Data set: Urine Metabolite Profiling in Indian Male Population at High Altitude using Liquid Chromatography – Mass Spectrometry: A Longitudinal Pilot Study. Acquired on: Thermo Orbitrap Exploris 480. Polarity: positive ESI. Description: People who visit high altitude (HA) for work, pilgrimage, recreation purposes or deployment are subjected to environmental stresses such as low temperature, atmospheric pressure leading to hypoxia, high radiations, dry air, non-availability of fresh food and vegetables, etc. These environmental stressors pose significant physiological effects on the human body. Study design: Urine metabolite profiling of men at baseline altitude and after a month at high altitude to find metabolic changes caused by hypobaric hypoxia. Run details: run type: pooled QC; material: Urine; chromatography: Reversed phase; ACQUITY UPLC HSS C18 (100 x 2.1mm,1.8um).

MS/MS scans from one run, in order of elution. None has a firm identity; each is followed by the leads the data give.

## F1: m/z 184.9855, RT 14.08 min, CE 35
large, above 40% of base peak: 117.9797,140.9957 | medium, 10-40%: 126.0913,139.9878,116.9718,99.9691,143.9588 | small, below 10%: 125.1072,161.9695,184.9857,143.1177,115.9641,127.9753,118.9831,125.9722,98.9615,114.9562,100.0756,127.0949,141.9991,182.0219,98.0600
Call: Likely inorganic or metal-containing ion. Estimated probability 0.80.

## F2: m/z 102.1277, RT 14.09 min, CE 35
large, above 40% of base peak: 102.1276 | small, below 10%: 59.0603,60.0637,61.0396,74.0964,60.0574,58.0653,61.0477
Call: Composition C6H16N+; not identified further.

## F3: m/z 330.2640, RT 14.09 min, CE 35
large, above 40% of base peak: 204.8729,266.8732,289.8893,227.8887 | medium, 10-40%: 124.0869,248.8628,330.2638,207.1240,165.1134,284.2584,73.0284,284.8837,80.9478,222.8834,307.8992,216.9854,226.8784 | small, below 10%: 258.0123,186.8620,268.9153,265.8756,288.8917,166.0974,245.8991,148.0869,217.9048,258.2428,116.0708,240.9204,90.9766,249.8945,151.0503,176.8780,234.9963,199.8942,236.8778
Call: Composition C18H36NO4+; not identified further. This scan alone may not settle the call. Much of the strong signal is not assigned to this ion.

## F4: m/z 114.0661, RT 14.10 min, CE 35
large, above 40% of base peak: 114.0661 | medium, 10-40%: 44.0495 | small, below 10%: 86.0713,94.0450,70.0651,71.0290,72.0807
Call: Fragment formulas: 86.0713 C3H8N3+, 44.0495 C2H6N+. [M+H]+ of C4H7N3O; a weak lead is Creatinine, CN1CC(=O)NC1=N or something close to it. Class: Carboxylic acids and derivatives. Estimated probability 0.69.
Candidates for C4H7N3O [M+H]+, with the chance of each: Creatinine, CN1CC(=O)NC1=N: 42%; not listed: 58%

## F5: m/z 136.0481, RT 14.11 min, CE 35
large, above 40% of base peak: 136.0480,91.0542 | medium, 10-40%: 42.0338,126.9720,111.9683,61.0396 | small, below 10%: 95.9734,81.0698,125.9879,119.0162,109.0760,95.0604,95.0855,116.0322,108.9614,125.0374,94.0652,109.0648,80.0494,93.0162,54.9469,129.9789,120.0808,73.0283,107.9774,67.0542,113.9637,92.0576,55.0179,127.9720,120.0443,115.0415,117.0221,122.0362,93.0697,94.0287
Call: Composition C4H7N3NaO+; not identified further. Another ion of the same compound would help confirm this.

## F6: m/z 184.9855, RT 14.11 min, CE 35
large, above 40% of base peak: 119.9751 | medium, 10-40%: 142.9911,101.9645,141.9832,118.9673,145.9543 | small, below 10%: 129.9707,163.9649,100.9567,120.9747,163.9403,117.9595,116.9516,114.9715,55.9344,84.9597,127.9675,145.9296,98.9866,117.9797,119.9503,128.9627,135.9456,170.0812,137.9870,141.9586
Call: Likely inorganic or metal-containing ion. Estimated probability 0.80.

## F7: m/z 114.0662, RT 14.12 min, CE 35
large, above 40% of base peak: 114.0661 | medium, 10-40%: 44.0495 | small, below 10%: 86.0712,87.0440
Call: Ion C4H8N3O+, likely [M+H]+ of C4H7N3O; structure open. Estimated probability 0.78.
Candidates for C4H7N3O [M+H]+, with the chance of each: Creatinine, CN1CC(=O)NC1=N: 36%; not listed: 64%

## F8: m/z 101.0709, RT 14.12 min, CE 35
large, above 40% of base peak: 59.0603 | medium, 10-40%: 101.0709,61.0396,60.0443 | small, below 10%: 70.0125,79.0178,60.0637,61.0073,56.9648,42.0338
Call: Ion C4H9N2O+, likely [M+H]+ of C4H8N2O; structure open. Class: Carboxylic acids and derivatives. Estimated probability 0.80. The spectrum may be mixed.
Candidates for C4H8N2O [M+H]+, with the chance of each: N-(1-aminoethylidene)acetamide, CC(=O)N=C(C)N: 20%; N-(methyliminomethyl)acetamide, CN=CNC(C)=O: 5%; not listed: 75%

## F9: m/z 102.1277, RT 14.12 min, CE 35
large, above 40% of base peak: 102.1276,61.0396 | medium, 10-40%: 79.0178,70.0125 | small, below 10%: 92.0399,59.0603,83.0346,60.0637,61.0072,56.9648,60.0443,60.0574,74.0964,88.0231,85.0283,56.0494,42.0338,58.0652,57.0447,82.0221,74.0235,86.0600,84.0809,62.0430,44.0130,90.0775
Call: Ion formula probably C6H16N+. The spectrum may be mixed.

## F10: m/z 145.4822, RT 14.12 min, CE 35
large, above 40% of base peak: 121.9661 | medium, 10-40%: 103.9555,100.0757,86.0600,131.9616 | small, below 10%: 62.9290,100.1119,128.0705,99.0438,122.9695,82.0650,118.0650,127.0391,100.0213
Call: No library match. No confident formula.

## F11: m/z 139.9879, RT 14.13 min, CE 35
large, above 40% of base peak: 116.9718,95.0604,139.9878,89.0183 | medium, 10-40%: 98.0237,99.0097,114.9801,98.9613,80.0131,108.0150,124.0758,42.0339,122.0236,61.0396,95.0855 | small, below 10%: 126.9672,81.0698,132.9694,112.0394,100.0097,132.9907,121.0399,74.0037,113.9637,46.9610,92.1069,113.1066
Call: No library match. No confident formula. Small ions: 80.0131 C4H2NO+.

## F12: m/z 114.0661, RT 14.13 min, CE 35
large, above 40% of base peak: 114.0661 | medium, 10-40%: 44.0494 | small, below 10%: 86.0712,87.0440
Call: Main product ions: 86.0712 C3H8N3+, 44.0494 C2H6N+. Ion C4H8N3O+, likely [M+H]+ of C4H7N3O; structure open. Estimated probability 0.78.
Candidates for C4H7N3O [M+H]+, with the chance of each: Creatinine, CN1CC(=O)NC1=N: 36%; not listed: 64%

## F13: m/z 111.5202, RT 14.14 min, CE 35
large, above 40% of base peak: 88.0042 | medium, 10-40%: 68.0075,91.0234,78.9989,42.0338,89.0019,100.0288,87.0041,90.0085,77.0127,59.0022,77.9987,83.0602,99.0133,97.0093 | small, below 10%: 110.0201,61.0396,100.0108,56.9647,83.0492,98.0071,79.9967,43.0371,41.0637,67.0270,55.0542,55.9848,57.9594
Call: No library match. No confident formula. The spectrum may be mixed.

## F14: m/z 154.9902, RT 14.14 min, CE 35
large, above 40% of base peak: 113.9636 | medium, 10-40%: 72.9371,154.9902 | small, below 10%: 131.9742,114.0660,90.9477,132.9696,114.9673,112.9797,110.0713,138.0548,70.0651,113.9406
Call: Likely inorganic or metal-containing ion. Estimated probability 0.80.

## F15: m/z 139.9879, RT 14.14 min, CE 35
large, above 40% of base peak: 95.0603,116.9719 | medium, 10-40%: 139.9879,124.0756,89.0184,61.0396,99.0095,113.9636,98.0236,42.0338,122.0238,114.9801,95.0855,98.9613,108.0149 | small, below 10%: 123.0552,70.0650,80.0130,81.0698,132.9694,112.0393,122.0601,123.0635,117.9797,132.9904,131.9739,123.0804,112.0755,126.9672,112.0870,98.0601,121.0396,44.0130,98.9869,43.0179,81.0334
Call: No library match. No confident formula. Small ions: 80.0130 C4H2NO+.

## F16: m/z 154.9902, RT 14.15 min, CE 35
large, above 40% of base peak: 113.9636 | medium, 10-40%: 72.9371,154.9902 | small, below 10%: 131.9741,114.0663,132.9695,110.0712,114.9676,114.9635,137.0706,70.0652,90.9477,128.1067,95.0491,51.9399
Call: Likely inorganic or metal-containing ion. Estimated probability 0.80.
